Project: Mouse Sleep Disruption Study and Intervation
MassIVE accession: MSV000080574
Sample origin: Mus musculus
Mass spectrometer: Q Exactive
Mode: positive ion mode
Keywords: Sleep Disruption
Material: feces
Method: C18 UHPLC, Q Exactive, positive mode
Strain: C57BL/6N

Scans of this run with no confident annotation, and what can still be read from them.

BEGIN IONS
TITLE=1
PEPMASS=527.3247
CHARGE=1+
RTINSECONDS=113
70.0655 75 C4H8N+
72.0813 21 C4H10N+
84.0811 31 C5H10N+
86.0967 41 C5H12N+
112.1125 49 C7H14N+
129.1388 47 C7H17N2+
177.0549 66 C10H9O3+
302.1343 51
377.2551 34 C20H33N4O3+ loss of C9H10O2
527.3234 100 C29H43N4O5+ (precursor)
END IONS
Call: C29H43N4O5+; most likely C29H42N4O5 as [M+H]+. No structure assigned. A better scan would help confirm this.

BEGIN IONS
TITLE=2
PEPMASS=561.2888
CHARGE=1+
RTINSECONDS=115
70.0656 30 C4H8N+
72.0812 33 C4H10N+
86.0967 100 C5H12N+
185.0558 30 C7H9N2O4+
231.1705 9 C11H23N2O3+
242.0776 58 C9H12N3O5+
260.0882 45 C9H14N3O6+
331.1254 66 C12H19N4O7+
332.1277 8
439.1857 9
END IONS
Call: Best ion formula, uncertain: C23H41N6O10+.

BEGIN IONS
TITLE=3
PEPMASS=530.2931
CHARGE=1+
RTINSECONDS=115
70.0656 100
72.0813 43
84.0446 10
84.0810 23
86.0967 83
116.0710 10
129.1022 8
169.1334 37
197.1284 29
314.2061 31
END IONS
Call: Small ions: 116.0710 C5H10NO2+, 86.0967 C5H12N+, 84.0810 C5H10N+, 84.0446 C4H6NO+, 72.0813 C4H10N+, 70.0656 C4H8N+. Commonly read as 86.0967 (leucine or isoleucine immonium), 84.0810 (lysine or pipecolate immonium), 70.0656 (proline immonium), though other structures fit. No confident formula. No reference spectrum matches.

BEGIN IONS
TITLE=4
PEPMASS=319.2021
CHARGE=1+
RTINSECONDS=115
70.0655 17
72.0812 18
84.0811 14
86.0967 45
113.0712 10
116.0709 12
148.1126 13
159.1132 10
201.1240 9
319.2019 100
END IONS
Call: Tentative formulas, best first: C18H27N2O3+ (92% of fragment height). The first would be C18H26N2O3 as [M+H]+. If C18H27N2O3+: fragment formulas: 201.1240 C9H17N2O3+, 159.1132 C7H15N2O2+, 148.1126 C10H14N+, 116.0709 C5H10NO2+, 113.0712 C5H9N2O+, 86.0967 C5H12N+, 84.0811 C5H10N+, 72.0812 C4H10N+, 70.0655 C4H8N+. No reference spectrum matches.

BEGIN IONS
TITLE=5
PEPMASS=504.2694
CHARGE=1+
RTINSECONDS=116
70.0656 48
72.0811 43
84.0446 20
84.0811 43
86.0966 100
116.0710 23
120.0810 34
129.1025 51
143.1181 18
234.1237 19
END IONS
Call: Small ions: 129.1025 C6H13N2O+, 120.0810 C8H10N+, 116.0710 C5H10NO2+, 86.0966 C5H12N+, 84.0811 C5H10N+, 84.0446 C4H6NO+, 72.0811 C4H10N+, 70.0656 C4H8N+. Commonly read as 120.0810 (phenylalanine immonium), 86.0966 (leucine or isoleucine immonium), 84.0811 (lysine or pipecolate immonium), though other structures fit. No confident formula. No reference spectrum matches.

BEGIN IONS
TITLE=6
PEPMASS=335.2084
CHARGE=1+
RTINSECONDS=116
70.0656 6 C4H8N+
86.0967 11 C5H12N+
116.0707 4 C5H10NO2+
120.0810 14 C8H10N+
233.1655 6 C14H21N2O+ loss of C3H6N2O2
274.1916 16 C16H24N3O+ loss of CH3NO2
289.2022 65 C16H25N4O+ loss of CH2O2
290.2088 12 C16H26N4O+•
291.2180 4 C16H27N4O+ loss of CO2
335.2080 100 C17H27N4O3+ (precursor)
END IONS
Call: Best ion formula, uncertain: C17H27N4O3+. Another ion of the same compound would help confirm this.

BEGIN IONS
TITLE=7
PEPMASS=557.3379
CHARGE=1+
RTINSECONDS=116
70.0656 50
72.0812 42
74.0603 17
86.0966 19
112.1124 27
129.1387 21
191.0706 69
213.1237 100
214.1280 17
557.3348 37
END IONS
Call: Small ions: 129.1387 C7H17N2+, 112.1124 C7H14N+, 86.0966 C5H12N+, 74.0603 C3H8NO+, 72.0812 C4H10N+, 70.0656 C4H8N+. Commonly read as 86.0966 (leucine or isoleucine immonium), 70.0656 (proline immonium), though other structures fit. No confident formula. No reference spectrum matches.

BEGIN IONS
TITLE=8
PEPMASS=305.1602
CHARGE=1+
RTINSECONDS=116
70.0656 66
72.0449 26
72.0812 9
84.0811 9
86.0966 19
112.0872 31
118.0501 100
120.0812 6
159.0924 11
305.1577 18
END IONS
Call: Small ions: 120.0812 C8H10N+, 118.0501 C4H8NO3+, 86.0966 C5H12N+, 84.0811 C5H10N+, 72.0812 C4H10N+, 72.0449 C3H6NO+, 70.0656 C4H8N+. Commonly read as 86.0966 (leucine or isoleucine immonium), 70.0656 (proline immonium), though other structures fit. Tentative formulas, best first: C15H21N4O3+ (91% of fragment height). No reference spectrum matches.

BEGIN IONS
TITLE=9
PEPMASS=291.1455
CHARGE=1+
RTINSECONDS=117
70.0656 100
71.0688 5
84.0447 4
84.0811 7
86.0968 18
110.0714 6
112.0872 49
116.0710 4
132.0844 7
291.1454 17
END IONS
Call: Small ions: 86.0968 C5H12N+, 84.0811 C5H10N+, 70.0656 C4H8N+. Commonly read as 86.0968 (leucine or isoleucine immonium), 70.0656 (proline immonium), though other structures fit. Tentative formulas, best first: C14H19N4O3+ (85% of fragment height). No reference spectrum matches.

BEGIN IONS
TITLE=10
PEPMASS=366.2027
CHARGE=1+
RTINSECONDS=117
70.0655 14 C4H8N+
72.0812 17 C4H10N+
84.0811 16 C5H10N+
86.0967 100 C5H12N+
120.0809 23 C8H10N+
129.1021 13 C6H13N2O+
136.0760 7 C8H10NO+
143.1181 32 C7H15N2O+
157.1338 25 C8H17N2O+
185.1289 11 C9H17N2O2+ loss of C9H11NO3
END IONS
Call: [M+H]+ of C18H27N3O5; a weak lead is Ala-Ile-Tyr, CCC(C)C(NC(=O)C(C)N)C(=O)NC(Cc1ccc(O)cc1)C(=O)O or something close to it.
Chance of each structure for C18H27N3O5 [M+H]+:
- Ile-Ala-Tyr, CCC(C)C(N)C(=O)NC(C)C(=O)NC(Cc1ccc(O)cc1)C(=O)O: 0.17
- Ala-Ile-Tyr, CCC(C)C(NC(=O)C(C)N)C(=O)NC(Cc1ccc(O)cc1)C(=O)O: 0.10
- Leu-Ala-Tyr, CC(C)CC(N)C(=O)NC(C)C(=O)NC(Cc1ccc(O)cc1)C(=O)O: 0.06
- other: 0.67

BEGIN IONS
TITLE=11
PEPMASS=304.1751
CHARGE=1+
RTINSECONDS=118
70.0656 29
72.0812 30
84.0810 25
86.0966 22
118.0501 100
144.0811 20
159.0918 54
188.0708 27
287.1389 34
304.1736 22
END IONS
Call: Small ions: 159.0918 C10H11N2+, 144.0811 C10H10N+, 118.0501 C4H8NO3+, 86.0966 C5H12N+, 84.0810 C5H10N+, 72.0812 C4H10N+, 70.0656 C4H8N+. Commonly read as 159.0918 (tryptophan immonium), 86.0966 (leucine or isoleucine immonium), 84.0810 (lysine or pipecolate immonium), though other structures fit. No confident formula. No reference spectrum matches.

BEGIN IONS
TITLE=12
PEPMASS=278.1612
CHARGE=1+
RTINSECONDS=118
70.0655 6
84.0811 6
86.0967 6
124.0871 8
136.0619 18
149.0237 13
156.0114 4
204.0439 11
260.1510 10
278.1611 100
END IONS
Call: Losses from the precursor: H2O to 260.1510. Small ions: 86.0967 C5H12N+, 84.0811 C5H10N+, 70.0655 C4H8N+. Commonly read as 86.0967 (leucine or isoleucine immonium), 84.0811 (lysine or pipecolate immonium), 70.0655 (proline immonium), though other structures fit. No confident formula. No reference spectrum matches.

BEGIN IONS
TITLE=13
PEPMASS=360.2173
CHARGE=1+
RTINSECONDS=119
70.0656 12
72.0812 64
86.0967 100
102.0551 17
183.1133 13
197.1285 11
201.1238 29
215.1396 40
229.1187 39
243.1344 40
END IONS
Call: Small ions: 102.0551 C4H8NO2+, 86.0967 C5H12N+, 72.0812 C4H10N+, 70.0656 C4H8N+. Commonly read as 86.0967 (leucine or isoleucine immonium), though other structures fit. No confident formula. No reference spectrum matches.

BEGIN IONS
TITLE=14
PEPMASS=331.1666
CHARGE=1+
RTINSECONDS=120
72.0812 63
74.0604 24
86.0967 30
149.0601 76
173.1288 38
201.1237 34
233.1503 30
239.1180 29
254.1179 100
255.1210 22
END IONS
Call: Small ions: 86.0967 C5H12N+, 74.0604 C3H8NO+, 72.0812 C4H10N+. Commonly read as 86.0967 (leucine or isoleucine immonium), though other structures fit. Tentative formulas, best first: C18H23N2O4+ (95% of fragment height). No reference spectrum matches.

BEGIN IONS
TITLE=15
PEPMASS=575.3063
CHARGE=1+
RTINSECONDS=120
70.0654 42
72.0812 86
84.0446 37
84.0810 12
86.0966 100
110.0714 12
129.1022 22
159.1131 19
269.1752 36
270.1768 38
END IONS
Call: Small ions: 86.0966 C5H12N+, 84.0810 C5H10N+, 84.0446 C4H6NO+, 72.0812 C4H10N+, 70.0654 C4H8N+. Commonly read as 86.0966 (leucine or isoleucine immonium), 84.0446 (glutamate or glutamine fragment), 70.0654 (proline immonium), though other structures fit. No confident formula. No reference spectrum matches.

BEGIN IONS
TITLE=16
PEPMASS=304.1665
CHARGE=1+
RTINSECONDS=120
70.0655 13 C4H8N+
72.0812 49 C4H10N+
84.0810 13 C5H10N+
86.0968 19 C5H12N+
188.0709 48 C11H10NO2+ loss of C5H12N2O
193.1228 13 C12H17O2+ loss of C4H5N3O
205.0978 35 C11H13N2O2+ loss of C5H9NO
233.1544 27 C15H21O2+ loss of CHN3O
251.1664 20
269.1748 100
END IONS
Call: Likely Val-trp, CC(C)C(N)C(=O)NC(Cc1c[nH]c2ccccc12)C(=O)O or a close isomer (C16H21N3O3, [M+H]+).
Chance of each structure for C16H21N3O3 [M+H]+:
- Val-trp, CC(C)C(N)C(=O)NC(Cc1c[nH]c2ccccc12)C(=O)O: 0.77
- 2-(2-aminopentanoylamino)-3-(1H-indol-3-yl)propanoic acid, CCCC(N)C(=O)NC(Cc1c[nH]c2ccccc12)C(=O)O: 0.04
- other: 0.19

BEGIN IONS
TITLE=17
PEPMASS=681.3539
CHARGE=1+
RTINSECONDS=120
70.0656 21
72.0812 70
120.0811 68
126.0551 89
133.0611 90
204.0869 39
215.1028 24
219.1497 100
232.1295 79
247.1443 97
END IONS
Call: Small ions: 120.0811 C8H10N+, 72.0812 C4H10N+, 70.0656 C4H8N+. Commonly read as 120.0811 (phenylalanine immonium), 70.0656 (proline immonium), though other structures fit. No confident formula. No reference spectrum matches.

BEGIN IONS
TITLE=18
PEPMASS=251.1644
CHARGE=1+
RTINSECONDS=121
81.0702 43 C6H9+ loss of C9H14O3
93.0701 30 C7H9+ loss of C8H14O3
95.0857 48 C7H11+ loss of C8H12O3
107.0494 30 C7H7O+ loss of C8H16O2
107.0857 38 C8H11+ loss of C7H12O3
133.1013 43 C10H13+ loss of C5H10O3
173.1327 34 C13H17+ loss of C2H6O3
205.1591 41 C14H21O+ loss of CH2O2
233.1538 56 C15H21O2+ loss of H2O
251.1645 100 C15H23O3+ (precursor)
END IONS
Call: C15H23O3+; most likely C15H22O3 as [M+H]+. No structure assigned.

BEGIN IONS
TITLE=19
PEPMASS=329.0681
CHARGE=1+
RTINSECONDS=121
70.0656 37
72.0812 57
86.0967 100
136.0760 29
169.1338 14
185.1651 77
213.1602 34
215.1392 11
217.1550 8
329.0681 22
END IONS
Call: Composition C13H14N4NaO3S+; not identified further. Another ion of the same compound would help confirm this.

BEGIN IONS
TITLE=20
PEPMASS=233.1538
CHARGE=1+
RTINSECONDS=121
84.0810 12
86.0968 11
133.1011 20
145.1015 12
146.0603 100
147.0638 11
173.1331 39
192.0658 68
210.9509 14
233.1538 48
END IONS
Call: Losses from the precursor: C2H4O2 to 173.1331. Small ions: 173.1331 C13H17+, 145.1015 C11H13+, 133.1011 C10H13+, 86.0968 C5H12N+, 84.0810 C5H10N+. No confident formula. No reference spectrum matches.

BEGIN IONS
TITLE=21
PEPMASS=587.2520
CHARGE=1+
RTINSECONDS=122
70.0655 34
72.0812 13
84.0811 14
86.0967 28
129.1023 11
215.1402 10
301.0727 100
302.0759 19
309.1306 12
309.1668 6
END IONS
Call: Small ions: 86.0967 C5H12N+, 84.0811 C5H10N+, 72.0812 C4H10N+, 70.0655 C4H8N+. Commonly read as 86.0967 (leucine or isoleucine immonium), 70.0655 (proline immonium), though other structures fit. No confident formula. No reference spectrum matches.

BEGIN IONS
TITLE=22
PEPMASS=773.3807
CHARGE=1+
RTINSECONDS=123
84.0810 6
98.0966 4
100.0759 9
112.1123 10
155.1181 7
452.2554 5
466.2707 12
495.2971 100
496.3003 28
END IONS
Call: Small ions: 112.1123 C7H14N+, 84.0810 C5H10N+. No confident formula. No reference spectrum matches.

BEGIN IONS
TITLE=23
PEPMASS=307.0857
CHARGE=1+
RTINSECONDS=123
93.0337 4 C6H5O+
120.0445 6 C7H6NO+ loss of C6H9N3O2S
123.0793 9 C6H9N3+•
124.0872 30 C6H10N3+ loss of C7H5NO3S
136.0395 10 C7H6NO2+ loss of C6H9N3OS
148.0508 8 C7H6N3O+ loss of C6H9NO2S
184.0065 21 C7H6NO3S+ loss of C6H9N3
204.0441 34 C6H10N3O3S+ loss of C7H5N
241.1087 12 C13H13N4O+ loss of H2O2S
307.0857 100 C13H15N4O3S+ (precursor)
END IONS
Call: Likely Cc1cc(C)nc(NS(=O)(=O)c2ccc(NC=O)cc2)n1 (C13H14N4O3S, [M+H]+). Class: Benzene and substituted derivatives.
Chance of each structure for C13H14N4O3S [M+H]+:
- Cc1cc(C)nc(NS(=O)(=O)c2ccc(NC=O)cc2)n1: 0.73
- other: 0.27

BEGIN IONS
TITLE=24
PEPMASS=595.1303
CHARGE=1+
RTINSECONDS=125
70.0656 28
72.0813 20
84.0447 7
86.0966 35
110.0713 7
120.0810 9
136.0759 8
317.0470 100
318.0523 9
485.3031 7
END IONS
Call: Small ions: 120.0810 C8H10N+, 110.0713 C5H8N3+, 86.0966 C5H12N+, 84.0447 C4H6NO+, 72.0813 C4H10N+, 70.0656 C4H8N+. Commonly read as 86.0966 (leucine or isoleucine immonium), 70.0656 (proline immonium), though other structures fit. No confident formula. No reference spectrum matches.

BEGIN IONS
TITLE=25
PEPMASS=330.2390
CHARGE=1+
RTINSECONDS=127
72.0812 100 C4H10N+
73.0844 5
86.0966 17 C5H12N+
171.1494 72 C9H19N2O+ loss of C7H13NO3
172.1532 7
185.1650 11 C10H21N2O+ loss of C6H11NO3
199.1442 33 C10H19N2O2+ loss of C6H13NO2
231.1709 6 C11H23N2O3+ loss of C5H9NO
END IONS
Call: C16H32N3O4+; most likely C16H31N3O4 as [M+H]+. No structure assigned.
Chance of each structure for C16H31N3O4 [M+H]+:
- Val-Val-Leu, CC(C)CC(NC(=O)C(NC(=O)C(N)C(C)C)C(C)C)C(=O)O: 0.29
- Val-Val-Ile, CCC(C)C(NC(=O)C(NC(=O)C(N)C(C)C)C(C)C)C(=O)O: 0.18
- other: 0.53

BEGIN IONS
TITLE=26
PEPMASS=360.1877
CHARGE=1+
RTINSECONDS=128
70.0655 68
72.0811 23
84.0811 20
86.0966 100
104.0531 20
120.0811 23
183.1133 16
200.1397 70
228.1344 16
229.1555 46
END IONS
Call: Small ions: 120.0811 C8H10N+, 86.0966 C5H12N+, 84.0811 C5H10N+, 72.0811 C4H10N+, 70.0655 C4H8N+. Commonly read as 120.0811 (phenylalanine immonium), 86.0966 (leucine or isoleucine immonium), 84.0811 (lysine or pipecolate immonium), though other structures fit. No confident formula. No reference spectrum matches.

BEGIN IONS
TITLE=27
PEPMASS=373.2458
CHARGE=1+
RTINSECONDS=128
70.0655 37 C4H8N+
72.0812 23 C4H10N+
84.0811 13 C5H10N+
86.0966 100 C5H12N+
129.0657 12 C5H9N2O2+
132.1021 35 C6H14NO2+
196.1445 20 C10H18N3O+ loss of C7H15NO4
197.1287 26 C10H17N2O2+ loss of C7H16N2O3
203.1022 11 C8H15N2O4+ loss of C9H18N2O
215.1392 13 C10H19N2O3+ loss of C7H14N2O2
END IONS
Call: [M+H]+ of C17H32N4O5; a weak lead is Gln-Leu-Ile, CCC(C)C(NC(=O)C(CC(C)C)NC(=O)C(N)CCC(N)=O)C(=O)O or something close to it.
Chance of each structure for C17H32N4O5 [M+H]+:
- Gln-Ile-Leu, CCC(C)C(NC(=O)C(N)CCC(N)=O)C(=O)NC(CC(C)C)C(=O)O: 0.08
- Gln-Leu-Ile, CCC(C)C(NC(=O)C(CC(C)C)NC(=O)C(N)CCC(N)=O)C(=O)O: 0.05
- Gln-Leu-Leu, CC(C)CC(NC(=O)C(CC(C)C)NC(=O)C(N)CCC(N)=O)C(=O)O: 0.05
- other: 0.82

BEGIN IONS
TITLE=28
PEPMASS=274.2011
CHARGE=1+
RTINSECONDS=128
70.0655 12 C4H8N+
72.0812 4 C4H10N+
84.0808 12 C5H10N+ loss of C9H18O4
86.0966 12 C5H12N+ loss of C9H16O4
215.0522 5
232.9287 15
238.1812 8 C14H24NO2+ loss of 2 H2O
256.1905 46 C14H26NO3+ loss of H2O
257.1941 10
274.2012 100 C14H28NO4+ (precursor)
END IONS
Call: C14H28NO4+; most likely C14H27NO4 as [M+H]+. No structure assigned.

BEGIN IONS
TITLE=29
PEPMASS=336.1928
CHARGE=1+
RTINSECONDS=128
70.0656 13 C4H8N+
72.0812 73 C4H10N+
84.0810 20 C5H10N+
86.0965 31 C5H12N+
120.0809 21 C8H10N+
123.0441 5 C7H7O2+
125.0962 12 C8H13O+
143.1180 100 C7H15N2O+ loss of C10H11NO3
166.0860 24 C9H12NO2+ loss of C8H14N2O2
171.1132 33 C8H15N2O2+ loss of C9H11NO2
END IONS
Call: [M+H]+ of C17H25N3O4; a weak lead is Ala-Val-Phe, CC(N)C(=O)NC(C(=O)NC(Cc1ccccc1)C(=O)O)C(C)C or something close to it. Class: Polypeptides.
Chance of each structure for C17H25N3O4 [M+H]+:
- Ala-Val-Phe, CC(N)C(=O)NC(C(=O)NC(Cc1ccccc1)C(=O)O)C(C)C: 0.25
- Val-Ala-Phe, CC(NC(=O)C(N)C(C)C)C(=O)NC(Cc1ccccc1)C(=O)O: 0.07
- other: 0.68

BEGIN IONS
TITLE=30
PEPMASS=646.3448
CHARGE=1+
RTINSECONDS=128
70.0654 55 C4H8N+
72.0812 27 C4H10N+
84.0447 10 C4H6NO+
86.0966 100 C5H12N+
102.0551 26 C4H8NO2+
200.1403 63 C9H18N3O2+
215.1388 9 C10H19N2O3+
228.1337 25 C10H18N3O3+
243.1339 12 C11H19N2O4+
341.2185 14
END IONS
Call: Best ion formula, uncertain: C27H48N7O11+.

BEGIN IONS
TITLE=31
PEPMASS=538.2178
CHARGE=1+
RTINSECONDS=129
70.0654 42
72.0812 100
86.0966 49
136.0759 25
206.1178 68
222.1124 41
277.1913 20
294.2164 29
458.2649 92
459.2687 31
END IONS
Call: Small ions: 86.0966 C5H12N+, 72.0812 C4H10N+, 70.0654 C4H8N+. Commonly read as 86.0966 (leucine or isoleucine immonium), 70.0654 (proline immonium), though other structures fit. No confident formula. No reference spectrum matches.

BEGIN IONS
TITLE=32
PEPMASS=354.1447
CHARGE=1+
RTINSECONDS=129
70.0656 56 C4H8N+
72.0811 46 C4H10N+
82.0654 57 C5H8N+
84.0810 86 C5H10N+
86.0966 51 C5H12N+
120.0808 49 C8H10N+
150.0555 55 C8H8NO2+
152.0709 42 C8H10NO2+
164.0710 94 C9H10NO2+ loss of C10H10N2O2
182.0816 100 C9H12NO3+ loss of C10H8N2O
END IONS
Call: Tentatively Cc1ncc(CO)c(C2NC(C(=O)O)Cc3c2[nH]c2ccccc32)c1O (C19H19N3O4, [M+H]+).
Chance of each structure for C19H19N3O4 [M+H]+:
- Cc1ncc(CO)c(C2NC(C(=O)O)Cc3c2[nH]c2ccccc32)c1O: 0.51
- other: 0.49

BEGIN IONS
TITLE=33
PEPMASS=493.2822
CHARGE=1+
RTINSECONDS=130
72.0811 15 C4H10N+
84.0810 17 C5H10N+
86.0966 23 C5H12N+
98.0965 20 C6H12N+
119.0492 15 C8H7O+
155.1180 45 C8H15N2O+
229.2027 18 C11H25N4O+
251.0703 25 C16H11O3+
265.0857 62 C17H13O3+
493.2812 100 C28H37N4O4+ (precursor)
END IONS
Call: Best ion formula, uncertain: C28H37N4O4+.
Chance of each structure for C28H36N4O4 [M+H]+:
- O=C1C2c3cc(ccc3OC2c2ccc(O)cc2)C2CC(O)=NCCCN1CCCCNCCCN2: 0.21
- other: 0.79

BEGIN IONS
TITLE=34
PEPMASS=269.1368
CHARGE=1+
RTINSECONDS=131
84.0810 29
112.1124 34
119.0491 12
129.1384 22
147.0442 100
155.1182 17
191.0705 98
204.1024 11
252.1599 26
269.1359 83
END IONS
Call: Small ions: 129.1384 C7H17N2+, 112.1124 C7H14N+, 84.0810 C5H10N+. Commonly read as 84.0810 (lysine or pipecolate immonium), though other structures fit. No confident formula. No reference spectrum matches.
